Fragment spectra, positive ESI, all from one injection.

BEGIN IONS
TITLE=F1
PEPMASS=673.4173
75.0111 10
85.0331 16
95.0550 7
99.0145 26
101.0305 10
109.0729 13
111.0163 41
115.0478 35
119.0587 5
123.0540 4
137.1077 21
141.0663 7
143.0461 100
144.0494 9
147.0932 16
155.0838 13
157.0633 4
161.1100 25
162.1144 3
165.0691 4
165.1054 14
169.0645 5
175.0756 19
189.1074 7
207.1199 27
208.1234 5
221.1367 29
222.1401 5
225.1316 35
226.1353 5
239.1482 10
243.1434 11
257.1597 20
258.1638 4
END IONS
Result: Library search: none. No formula scored well. By mass alone: 141.0663 C6H9N2O2+, 137.1077 C8H13N2+. Retention time: 4.0 min.

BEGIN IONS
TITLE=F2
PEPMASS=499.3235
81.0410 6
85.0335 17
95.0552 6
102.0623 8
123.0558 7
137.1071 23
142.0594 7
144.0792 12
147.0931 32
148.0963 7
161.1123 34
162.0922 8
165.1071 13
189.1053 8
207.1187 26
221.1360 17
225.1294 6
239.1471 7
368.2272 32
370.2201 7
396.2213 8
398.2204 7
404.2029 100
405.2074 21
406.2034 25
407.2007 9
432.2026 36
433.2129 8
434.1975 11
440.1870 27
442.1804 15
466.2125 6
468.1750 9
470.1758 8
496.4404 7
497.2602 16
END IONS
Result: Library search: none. No formula scored well. By mass alone: 137.1071 C8H13N2+, 123.0558 C6H7N2O+. Retention time: 4.1 min.

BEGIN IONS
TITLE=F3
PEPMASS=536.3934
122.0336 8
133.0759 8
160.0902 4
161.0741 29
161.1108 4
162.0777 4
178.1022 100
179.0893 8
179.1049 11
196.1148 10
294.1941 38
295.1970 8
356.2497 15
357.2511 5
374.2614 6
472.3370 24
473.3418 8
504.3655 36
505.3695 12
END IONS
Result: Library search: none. No formula scored well. Neutral losses: CH4O to 504.3655. By mass alone: 133.0759 C8H9N2+. Retention time: 4.1 min.

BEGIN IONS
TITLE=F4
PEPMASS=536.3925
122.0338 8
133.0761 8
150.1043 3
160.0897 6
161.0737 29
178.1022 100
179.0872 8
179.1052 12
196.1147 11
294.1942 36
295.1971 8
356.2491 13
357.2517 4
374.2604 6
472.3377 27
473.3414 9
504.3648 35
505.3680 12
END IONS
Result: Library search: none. No formula scored well. Neutral losses: CH4O to 504.3648. By mass alone: 133.0761 C8H9N2+. Retention time: 4.1 min.

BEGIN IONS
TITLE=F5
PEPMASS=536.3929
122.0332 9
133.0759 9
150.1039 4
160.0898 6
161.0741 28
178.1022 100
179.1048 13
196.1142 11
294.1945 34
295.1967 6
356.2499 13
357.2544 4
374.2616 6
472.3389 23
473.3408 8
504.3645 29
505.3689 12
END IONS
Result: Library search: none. No formula scored well. Neutral losses: CH4O to 504.3645. By mass alone: 133.0759 C8H9N2+. Retention time: 4.1 min.

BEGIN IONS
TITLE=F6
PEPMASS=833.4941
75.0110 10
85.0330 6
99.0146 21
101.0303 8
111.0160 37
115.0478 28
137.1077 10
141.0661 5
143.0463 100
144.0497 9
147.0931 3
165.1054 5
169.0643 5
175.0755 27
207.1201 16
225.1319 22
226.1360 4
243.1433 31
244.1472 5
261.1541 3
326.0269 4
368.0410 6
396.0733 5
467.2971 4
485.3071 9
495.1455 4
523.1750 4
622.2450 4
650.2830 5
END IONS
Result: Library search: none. No formula scored well. By mass alone: 141.0661 C6H9N2O2+, 137.1077 C8H13N2+. Retention time: 4.2 min.

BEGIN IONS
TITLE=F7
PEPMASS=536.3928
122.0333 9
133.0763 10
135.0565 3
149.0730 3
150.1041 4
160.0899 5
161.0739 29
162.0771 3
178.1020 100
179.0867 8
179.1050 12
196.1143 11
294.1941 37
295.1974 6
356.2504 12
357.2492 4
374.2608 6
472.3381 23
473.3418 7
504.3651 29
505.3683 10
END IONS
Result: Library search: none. No formula scored well. Neutral losses: CH4O to 504.3651. By mass alone: 133.0763 C8H9N2+. Retention time: 4.2 min.

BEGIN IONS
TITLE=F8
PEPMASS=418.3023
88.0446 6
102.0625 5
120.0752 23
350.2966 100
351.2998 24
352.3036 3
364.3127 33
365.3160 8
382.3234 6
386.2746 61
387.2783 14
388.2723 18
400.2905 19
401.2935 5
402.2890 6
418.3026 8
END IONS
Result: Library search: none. No formula scored well. Neutral losses: H2O to 400.2905, CH4O to 386.2746. Retention time: 4.3 min.

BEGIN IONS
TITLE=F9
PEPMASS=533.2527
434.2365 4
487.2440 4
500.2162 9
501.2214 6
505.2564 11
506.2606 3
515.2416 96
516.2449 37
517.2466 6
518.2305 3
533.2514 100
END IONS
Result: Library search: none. No formula scored well. Neutral losses: H2O to 515.2416, CO to 505.2564. Retention time: 4.8 min.

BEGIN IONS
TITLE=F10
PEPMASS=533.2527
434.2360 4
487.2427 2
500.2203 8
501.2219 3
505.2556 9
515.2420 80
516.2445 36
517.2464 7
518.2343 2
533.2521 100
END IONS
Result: Best ion formula, uncertain: C33H33N4O3+. Retention time: 4.8 min.

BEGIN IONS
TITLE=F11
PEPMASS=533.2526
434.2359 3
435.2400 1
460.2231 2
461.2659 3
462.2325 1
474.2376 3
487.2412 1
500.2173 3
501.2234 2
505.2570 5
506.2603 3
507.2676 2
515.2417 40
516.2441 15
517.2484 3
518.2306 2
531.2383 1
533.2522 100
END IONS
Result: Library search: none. No formula scored well. Neutral losses: H2O to 515.2417, CO to 505.2570. Retention time: 4.8 min.

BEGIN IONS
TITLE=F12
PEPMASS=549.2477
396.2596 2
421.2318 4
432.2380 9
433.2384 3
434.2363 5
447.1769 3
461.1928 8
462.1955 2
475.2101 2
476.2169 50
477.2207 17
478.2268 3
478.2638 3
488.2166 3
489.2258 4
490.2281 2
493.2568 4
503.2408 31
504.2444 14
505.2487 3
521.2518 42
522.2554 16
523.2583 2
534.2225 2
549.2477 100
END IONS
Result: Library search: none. No formula scored well. Neutral losses: CO to 521.2518, CH2O2 to 503.2408. Retention time: 4.8 min.

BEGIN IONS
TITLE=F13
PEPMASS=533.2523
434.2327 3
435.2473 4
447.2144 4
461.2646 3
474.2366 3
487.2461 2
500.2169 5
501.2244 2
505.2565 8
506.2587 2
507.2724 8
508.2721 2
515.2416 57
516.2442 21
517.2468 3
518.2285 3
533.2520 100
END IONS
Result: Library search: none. No formula scored well. Neutral losses: H2O to 515.2416, CO to 505.2565. Retention time: 4.8 min.

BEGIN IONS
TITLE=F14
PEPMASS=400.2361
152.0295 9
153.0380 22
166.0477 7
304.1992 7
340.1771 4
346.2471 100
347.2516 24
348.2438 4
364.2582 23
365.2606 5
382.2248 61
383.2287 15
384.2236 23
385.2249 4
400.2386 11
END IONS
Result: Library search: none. No formula scored well. Neutral losses: H2O to 382.2248, HCl to 364.2582. Retention time: 4.8 min.

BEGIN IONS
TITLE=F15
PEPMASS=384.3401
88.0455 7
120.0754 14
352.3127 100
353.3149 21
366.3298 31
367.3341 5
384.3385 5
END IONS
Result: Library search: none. No formula scored well. Neutral losses: H2O to 366.3298, CH4O to 352.3127. Retention time: 5.0 min.

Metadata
Species: Moorena bouillonii
Mass spectrometer: impact HD
Study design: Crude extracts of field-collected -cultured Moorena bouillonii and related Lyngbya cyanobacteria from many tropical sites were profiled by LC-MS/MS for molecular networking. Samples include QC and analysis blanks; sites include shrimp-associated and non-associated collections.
Sample: setting: Guam; material: cyanobacterial biomass; shrimp association: shrimp; extract: dichloromethane-methanol (2:1); latitude and longitude as deposited: 13.44 N, 144.64 E
Dataset: Moorena bouillonii extracts
